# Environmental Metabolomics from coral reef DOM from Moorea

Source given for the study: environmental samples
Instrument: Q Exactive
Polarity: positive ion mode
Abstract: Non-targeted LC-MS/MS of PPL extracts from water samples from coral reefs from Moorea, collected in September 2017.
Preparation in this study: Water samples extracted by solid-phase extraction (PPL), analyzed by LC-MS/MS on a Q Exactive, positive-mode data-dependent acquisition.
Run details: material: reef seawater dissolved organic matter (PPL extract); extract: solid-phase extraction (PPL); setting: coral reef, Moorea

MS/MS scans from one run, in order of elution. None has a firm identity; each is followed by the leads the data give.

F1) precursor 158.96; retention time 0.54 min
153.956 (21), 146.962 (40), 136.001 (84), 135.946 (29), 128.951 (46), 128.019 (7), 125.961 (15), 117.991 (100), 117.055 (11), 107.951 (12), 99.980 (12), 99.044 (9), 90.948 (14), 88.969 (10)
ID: Reads as inorganic or metal-containing ion. This scan alone may not settle the call. Confidence 0.78.

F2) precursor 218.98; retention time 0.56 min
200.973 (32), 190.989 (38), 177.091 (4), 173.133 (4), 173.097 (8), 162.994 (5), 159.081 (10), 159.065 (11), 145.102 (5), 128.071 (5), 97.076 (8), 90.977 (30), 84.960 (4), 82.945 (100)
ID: Reads as inorganic or metal-containing ion. This scan alone may not settle the call. Confidence 0.78.

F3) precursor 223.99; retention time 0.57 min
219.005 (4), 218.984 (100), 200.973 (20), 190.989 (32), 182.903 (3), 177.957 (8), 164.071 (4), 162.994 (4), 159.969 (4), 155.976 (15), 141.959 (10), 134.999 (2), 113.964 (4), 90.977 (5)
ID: Reads as inorganic or metal-containing ion. Confidence 0.80.

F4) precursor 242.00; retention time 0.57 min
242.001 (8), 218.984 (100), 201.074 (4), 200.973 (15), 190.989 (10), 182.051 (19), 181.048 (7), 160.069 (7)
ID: Reads as inorganic or metal-containing ion. Confidence 0.80.

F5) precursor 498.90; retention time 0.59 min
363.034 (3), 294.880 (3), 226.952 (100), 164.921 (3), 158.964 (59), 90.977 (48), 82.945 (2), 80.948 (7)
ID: Likely salt cluster ion: C7H3O10F6Na6+. Confidence 0.96.

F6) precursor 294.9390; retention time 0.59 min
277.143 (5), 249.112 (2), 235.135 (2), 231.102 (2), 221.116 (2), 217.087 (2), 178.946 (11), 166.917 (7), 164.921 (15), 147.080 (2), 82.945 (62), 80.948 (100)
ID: Reads as inorganic or metal-containing ion. Confidence 0.80.

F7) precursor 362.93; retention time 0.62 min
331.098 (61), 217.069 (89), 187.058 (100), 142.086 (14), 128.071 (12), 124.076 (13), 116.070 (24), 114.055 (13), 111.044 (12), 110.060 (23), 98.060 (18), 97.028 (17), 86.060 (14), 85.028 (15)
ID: Reads as inorganic or metal-containing ion. This scan alone may not settle the call. Confidence 0.78.

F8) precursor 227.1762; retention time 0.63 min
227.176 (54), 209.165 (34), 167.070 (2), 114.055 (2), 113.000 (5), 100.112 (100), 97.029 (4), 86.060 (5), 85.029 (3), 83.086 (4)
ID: Fragments with one fitting formula: 100.112 C6H14N+, 86.060 C4H8NO+.

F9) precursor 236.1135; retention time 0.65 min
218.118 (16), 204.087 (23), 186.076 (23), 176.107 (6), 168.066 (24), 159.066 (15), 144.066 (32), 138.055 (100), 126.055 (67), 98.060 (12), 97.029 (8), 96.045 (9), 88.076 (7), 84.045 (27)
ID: Fragments with one fitting formula: 159.066 C7H11O4+, 144.066 C6H10NO3+, 98.060 C5H8NO+, 88.076 C4H10NO+, 84.045 C4H6NO+.

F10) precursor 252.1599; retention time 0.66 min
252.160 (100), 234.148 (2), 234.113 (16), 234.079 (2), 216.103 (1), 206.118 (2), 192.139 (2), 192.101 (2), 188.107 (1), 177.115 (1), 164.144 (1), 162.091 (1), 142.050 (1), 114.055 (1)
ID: Fragments with one fitting formula: 164.144 C11H18N+, 142.050 C6H8NO3+, 114.055 C5H8NO2+.

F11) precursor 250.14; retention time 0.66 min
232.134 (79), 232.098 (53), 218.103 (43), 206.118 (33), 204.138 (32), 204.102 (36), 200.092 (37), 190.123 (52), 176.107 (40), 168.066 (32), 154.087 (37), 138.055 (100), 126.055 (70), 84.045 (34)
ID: Fragments with one fitting formula: 154.087 C8H12NO2+, 126.055 C6H8NO2+, 84.045 C4H6NO+.

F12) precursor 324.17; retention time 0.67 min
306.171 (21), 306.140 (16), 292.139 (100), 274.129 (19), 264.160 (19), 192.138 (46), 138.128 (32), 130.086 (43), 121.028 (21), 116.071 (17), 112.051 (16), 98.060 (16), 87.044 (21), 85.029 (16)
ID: Fragments with one fitting formula: 138.128 C9H16N+, 130.086 C6H12NO2+, 116.071 C5H10NO2+, 112.051 C4H6N3O+, 98.060 C5H8NO+, 87.044 C4H7O2+, 85.029 C4H5O2+.

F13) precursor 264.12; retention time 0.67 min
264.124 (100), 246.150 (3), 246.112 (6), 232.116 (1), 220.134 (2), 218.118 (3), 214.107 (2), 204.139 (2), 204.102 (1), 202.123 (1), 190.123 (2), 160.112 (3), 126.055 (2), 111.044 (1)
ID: Fragments with one fitting formula: 126.055 C6H8NO2+, 111.044 C6H7O2+.

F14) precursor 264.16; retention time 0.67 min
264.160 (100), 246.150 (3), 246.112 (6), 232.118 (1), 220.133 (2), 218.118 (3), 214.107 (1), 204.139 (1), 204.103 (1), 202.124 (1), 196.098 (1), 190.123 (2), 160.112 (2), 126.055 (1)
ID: Fragments with one fitting formula: 160.112 C11H14N+, 126.055 C6H8NO2+.

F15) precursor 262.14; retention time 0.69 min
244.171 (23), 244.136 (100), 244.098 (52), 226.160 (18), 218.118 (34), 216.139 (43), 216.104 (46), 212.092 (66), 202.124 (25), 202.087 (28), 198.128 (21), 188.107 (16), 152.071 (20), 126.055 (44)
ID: Fragments with one fitting formula: 152.071 C8H10NO2+, 126.055 C6H8NO2+.

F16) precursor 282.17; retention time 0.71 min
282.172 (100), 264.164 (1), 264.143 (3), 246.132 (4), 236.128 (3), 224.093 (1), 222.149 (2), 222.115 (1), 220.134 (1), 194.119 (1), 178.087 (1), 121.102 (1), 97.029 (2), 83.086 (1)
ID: Fragments with one fitting formula: 121.102 C9H13+, 97.029 C5H5O2+, 83.086 C6H11+.

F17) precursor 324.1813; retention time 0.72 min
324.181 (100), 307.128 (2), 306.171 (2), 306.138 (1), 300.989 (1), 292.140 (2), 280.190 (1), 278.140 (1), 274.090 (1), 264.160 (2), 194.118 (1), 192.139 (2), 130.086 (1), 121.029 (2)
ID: No confident match or formula.

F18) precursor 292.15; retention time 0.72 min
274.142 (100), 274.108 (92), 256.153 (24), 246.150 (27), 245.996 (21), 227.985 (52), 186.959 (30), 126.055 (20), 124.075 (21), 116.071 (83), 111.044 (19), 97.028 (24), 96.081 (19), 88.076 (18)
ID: Fragments with one fitting formula: 126.055 C6H8NO2+, 116.071 C5H10NO2+, 111.044 C6H7O2+, 97.028 C5H5O2+, 96.081 C6H10N+, 88.076 C4H10NO+.

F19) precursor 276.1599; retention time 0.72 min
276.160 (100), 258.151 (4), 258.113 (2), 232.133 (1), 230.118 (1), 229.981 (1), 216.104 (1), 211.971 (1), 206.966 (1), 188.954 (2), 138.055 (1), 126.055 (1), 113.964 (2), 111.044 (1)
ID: Fragments with one fitting formula: 138.055 C7H8NO2+, 126.055 C6H8NO2+, 111.044 C6H7O2+.

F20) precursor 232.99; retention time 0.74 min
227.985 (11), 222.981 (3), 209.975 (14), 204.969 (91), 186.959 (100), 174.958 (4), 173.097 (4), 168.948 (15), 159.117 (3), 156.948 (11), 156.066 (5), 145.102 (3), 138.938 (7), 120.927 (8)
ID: Reads as inorganic or metal-containing ion. Confidence 0.80.

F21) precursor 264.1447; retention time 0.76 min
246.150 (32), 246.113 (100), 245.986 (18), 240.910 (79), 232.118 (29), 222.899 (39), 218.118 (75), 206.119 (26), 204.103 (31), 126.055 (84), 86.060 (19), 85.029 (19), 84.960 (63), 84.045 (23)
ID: Fragments with one fitting formula: 86.060 C4H8NO+, 85.029 C4H5O2+, 84.045 C4H6NO+.

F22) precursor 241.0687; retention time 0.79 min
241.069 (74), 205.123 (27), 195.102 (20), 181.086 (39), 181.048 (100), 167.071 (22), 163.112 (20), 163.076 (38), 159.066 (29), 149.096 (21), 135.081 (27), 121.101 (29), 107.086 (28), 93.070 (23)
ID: Fragments with one fitting formula: 159.066 C7H11O4+.

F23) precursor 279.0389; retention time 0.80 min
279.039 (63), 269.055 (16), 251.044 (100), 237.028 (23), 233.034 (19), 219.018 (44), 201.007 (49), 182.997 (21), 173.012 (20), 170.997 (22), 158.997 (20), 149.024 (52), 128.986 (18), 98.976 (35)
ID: Likely calcium adduct ion: CaC8H15O8+. Confidence 0.87.

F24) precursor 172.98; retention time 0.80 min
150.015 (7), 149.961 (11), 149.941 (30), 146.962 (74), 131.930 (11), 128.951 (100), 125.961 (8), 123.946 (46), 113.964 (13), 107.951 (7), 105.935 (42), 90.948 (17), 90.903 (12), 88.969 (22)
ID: Reads as inorganic or metal-containing ion. Confidence 0.80.

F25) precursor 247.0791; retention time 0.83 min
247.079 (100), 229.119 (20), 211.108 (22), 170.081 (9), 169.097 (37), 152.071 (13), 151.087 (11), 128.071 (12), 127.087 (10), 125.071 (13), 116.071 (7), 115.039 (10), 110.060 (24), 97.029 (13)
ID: Fragments with one fitting formula: 170.081 C8H12NO3+, 152.071 C8H10NO2+, 151.087 C8H11N2O+, 128.071 C6H10NO2+, 127.087 C6H11N2O+, 125.071 C6H9N2O+, 116.071 C5H10NO2+, 110.060 C6H8NO+, 97.029 C5H5O2+.

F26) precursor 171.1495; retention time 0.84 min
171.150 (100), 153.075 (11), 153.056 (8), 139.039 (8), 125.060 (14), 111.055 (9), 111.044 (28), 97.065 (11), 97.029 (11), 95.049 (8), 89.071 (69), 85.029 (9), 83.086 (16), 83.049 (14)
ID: Fragments with one fitting formula: 97.065 C6H9O+, 89.071 C3H9N2O+, 83.086 C6H11+, 83.049 C5H7O+.

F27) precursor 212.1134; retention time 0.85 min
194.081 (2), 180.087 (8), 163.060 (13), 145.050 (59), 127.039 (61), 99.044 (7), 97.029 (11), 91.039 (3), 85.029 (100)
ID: No annotation.

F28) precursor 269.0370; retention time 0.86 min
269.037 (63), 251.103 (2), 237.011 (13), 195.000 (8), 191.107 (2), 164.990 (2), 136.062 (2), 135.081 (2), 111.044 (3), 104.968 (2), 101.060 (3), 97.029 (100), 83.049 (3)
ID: Unknown.

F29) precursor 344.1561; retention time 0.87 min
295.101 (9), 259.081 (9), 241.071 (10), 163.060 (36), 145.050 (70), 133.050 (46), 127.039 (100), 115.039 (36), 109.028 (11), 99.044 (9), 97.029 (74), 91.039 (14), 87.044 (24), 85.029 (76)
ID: Fragments with one fitting formula: 163.060 C6H11O5+, 133.050 C5H9O4+, 127.039 C6H7O3+, 115.039 C5H7O3+, 109.028 C6H5O2+, 99.044 C5H7O2+, 97.029 C5H5O2+, 91.039 C3H7O3+, 87.044 C4H7O2+, 85.029 C4H5O2+.
